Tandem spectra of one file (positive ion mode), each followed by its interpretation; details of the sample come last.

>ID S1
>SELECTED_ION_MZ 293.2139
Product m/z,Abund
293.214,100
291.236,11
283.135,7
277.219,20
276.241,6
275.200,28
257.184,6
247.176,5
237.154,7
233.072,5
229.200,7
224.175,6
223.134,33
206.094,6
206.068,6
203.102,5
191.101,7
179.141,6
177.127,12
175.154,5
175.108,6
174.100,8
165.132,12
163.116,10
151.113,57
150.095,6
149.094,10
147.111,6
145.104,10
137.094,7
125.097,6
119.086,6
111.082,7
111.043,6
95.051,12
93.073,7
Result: Best ion formula, uncertain: C18H29O3+. A better scan would help confirm this. tR 7.1 min.

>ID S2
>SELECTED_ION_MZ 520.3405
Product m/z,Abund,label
520.341,75,C26H51NO7P+ (precursor)
517.313,4,
185.078,6,
184.076,100,C12H10NO+
125.001,4,C2H6O4P+
Result: Ion C26H51NO7P+, likely [M+H]+ of C26H50NO7P; structure open. Class: Glycerophospholipids. Estimated probability 0.95. tR 7.1 min.

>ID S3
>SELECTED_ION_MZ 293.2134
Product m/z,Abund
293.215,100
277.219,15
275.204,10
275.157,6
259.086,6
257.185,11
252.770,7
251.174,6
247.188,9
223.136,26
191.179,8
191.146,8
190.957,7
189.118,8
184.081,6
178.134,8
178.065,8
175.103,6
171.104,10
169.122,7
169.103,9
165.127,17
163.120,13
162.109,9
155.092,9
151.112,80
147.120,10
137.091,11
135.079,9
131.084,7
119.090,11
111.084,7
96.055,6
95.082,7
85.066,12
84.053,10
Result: Precursor loses H2O to 275.204. tR 7.1 min.

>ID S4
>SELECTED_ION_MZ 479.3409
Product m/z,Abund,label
479.339,12,C28H47O6+ (precursor)
477.316,15,
461.323,12,C28H45O5+ (H2O lost)
460.317,4,
459.303,6,
458.299,5,
447.335,4,
443.318,16,C28H43O4+ (2 H2O lost)
442.308,5,
425.308,8,C28H41O3+ (3 H2O lost)
365.249,4,
339.280,5,
338.280,26,
337.276,100,C21H37O3+
333.283,5,
327.200,5,
299.262,4,
299.195,4,
291.235,5,C19H31O2+
275.203,4,C18H27O2+
221.155,10,C14H21O2+
196.149,4,
189.092,5,C12H13O2+
185.132,5,C14H17+
184.075,20,
177.113,6,
161.134,4,
145.104,11,
137.100,5,
135.079,4,C9H11O+
131.088,6,
109.100,4,C8H13+
104.107,18,
99.081,10,C6H11O+
85.068,4,
81.069,12,C6H9+
Result: Best ion formula, uncertain: C28H47O6+. A better scan would help confirm this. Estimated probability 0.64. tR 7.1 min.

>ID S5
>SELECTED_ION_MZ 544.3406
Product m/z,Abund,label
544.344,46,
185.079,8,
184.075,100,
125.001,7,C2H6O4P+
Result: Tentatively the lipid LPC 20:4 (C28H50NO7P, [M+H]+). Estimated probability 0.50. tR 7.2 min.

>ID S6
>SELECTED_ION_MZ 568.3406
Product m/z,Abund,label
568.335,48,C30H51NO7P+ (precursor)
566.417,4,
566.374,20,
566.322,7,
565.373,12,
565.333,11,
552.342,6,
549.380,10,
547.368,4,
533.376,5,
533.342,5,
530.354,7,
499.371,5,
373.206,5,
355.266,4,C24H35O2+
341.188,5,C18H30O4P+
299.206,5,
293.222,7,C15H34O3P+
283.197,4,
265.170,4,
261.194,4,
259.204,6,C18H27O+
257.155,4,C17H21O2+
233.159,4,
221.154,7,C14H21O2+
217.170,4,
203.140,5,
184.074,100,
175.078,5,
149.098,6,
147.120,5,
143.072,4,
133.103,5,C10H13+
124.997,9,
109.102,7,C8H13+
86.098,4,C5H12N+
Result: Tentatively the lipid LPC 22:6 (C30H50NO7P, [M+H]+). Estimated probability 0.58. tR 7.2 min.

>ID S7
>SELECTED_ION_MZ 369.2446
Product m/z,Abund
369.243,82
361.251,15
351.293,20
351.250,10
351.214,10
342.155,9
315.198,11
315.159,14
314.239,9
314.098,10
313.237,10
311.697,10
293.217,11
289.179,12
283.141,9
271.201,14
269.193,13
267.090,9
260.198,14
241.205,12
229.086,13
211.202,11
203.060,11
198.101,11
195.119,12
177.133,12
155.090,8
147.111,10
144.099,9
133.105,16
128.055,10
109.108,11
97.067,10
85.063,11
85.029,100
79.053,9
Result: By mass alone: 147.111 C6H15N2O2+, 85.029 C4H5O2+. tR 7.2 min.

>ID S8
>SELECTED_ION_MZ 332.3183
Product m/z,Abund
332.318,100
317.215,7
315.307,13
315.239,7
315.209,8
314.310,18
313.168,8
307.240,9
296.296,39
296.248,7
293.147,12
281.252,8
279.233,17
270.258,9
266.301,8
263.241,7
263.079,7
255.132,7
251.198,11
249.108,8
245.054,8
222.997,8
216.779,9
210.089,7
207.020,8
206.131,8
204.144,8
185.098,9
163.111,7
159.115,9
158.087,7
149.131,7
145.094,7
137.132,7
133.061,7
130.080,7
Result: Best ion formula, uncertain: C19H42NO3+. A better scan would help confirm this. tR 7.2 min.

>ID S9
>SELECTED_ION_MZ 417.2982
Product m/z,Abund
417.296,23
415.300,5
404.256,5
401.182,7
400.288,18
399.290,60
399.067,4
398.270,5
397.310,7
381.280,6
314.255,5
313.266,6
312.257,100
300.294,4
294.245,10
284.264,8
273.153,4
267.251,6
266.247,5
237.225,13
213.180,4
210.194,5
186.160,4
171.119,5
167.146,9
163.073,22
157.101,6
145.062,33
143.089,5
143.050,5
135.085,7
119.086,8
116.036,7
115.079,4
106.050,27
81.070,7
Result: Best ion formula, uncertain: C21H41N2O6+. A better scan would help confirm this. tR 7.2 min.

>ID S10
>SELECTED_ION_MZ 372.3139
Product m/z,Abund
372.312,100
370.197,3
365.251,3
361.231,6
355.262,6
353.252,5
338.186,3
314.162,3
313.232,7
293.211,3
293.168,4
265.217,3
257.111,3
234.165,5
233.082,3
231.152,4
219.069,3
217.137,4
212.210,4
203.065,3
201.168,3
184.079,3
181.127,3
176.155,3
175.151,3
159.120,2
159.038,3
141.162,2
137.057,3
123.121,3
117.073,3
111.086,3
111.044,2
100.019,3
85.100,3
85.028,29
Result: Best ion formula, uncertain: C21H42NO4+. A better scan would help confirm this. tR 7.2 min.

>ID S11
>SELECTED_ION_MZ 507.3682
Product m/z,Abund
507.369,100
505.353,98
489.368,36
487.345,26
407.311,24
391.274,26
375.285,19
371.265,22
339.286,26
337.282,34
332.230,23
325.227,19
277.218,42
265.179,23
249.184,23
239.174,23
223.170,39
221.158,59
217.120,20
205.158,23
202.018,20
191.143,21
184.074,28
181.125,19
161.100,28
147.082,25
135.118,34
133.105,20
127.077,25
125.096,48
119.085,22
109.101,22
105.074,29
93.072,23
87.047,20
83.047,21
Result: Best ion formula, uncertain: C30H51O6+. tR 7.2 min.

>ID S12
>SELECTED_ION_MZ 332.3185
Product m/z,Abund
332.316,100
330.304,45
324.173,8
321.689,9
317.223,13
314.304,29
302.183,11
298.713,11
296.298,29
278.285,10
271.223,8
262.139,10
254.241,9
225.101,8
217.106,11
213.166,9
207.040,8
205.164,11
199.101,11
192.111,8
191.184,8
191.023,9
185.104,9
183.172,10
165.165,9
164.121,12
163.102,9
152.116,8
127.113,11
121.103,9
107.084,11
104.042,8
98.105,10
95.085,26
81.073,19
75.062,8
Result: Best ion formula, uncertain: C19H42NO3+. A better scan would help confirm this. tR 7.2 min.

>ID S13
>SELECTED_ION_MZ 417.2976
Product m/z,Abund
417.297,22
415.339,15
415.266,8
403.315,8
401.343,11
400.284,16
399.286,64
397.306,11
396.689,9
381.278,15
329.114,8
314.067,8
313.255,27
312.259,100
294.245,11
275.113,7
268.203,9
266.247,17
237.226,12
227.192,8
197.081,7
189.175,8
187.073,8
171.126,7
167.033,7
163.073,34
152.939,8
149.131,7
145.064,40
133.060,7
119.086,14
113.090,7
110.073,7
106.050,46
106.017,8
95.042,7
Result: Ion formula C21H41N2O6+; adduct and structure open. A better scan would help confirm this. tR 7.2 min.

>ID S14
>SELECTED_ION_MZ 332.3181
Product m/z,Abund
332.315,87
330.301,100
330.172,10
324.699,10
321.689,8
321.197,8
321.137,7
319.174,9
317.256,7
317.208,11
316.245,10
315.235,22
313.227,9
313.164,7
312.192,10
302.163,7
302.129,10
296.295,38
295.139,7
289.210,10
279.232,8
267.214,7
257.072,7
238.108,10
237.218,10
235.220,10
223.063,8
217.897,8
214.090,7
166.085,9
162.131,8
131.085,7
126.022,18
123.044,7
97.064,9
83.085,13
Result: Best ion formula, uncertain: C19H42NO3+. A better scan would help confirm this. tR 7.2 min.

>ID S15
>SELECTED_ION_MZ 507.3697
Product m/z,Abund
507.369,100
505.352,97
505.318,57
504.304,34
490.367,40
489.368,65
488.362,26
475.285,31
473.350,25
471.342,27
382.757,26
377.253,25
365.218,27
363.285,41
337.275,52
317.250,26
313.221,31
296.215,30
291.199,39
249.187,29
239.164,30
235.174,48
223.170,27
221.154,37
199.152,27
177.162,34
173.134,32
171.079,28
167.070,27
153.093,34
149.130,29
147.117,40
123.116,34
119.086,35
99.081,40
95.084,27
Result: By mass alone: 147.117 C11H15+, 119.086 C9H11+. tR 7.2 min.

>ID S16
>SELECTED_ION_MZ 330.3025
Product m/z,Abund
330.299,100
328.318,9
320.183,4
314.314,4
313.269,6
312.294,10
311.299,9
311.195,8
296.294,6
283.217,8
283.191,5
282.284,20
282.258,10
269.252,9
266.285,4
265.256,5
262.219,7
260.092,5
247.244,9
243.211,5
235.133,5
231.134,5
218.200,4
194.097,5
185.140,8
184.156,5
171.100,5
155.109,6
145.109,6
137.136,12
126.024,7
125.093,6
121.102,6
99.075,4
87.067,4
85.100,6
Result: Best ion formula, uncertain: C19H40NO3+. A better scan would help confirm this. tR 7.3 min.

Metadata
Sample origin: Mus musculus
Mass spectrometer: maXis
Preparation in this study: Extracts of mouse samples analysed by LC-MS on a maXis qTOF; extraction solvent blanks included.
Sample metadata: model: MUP-uPA; genotype: Cd8a knockout
Title: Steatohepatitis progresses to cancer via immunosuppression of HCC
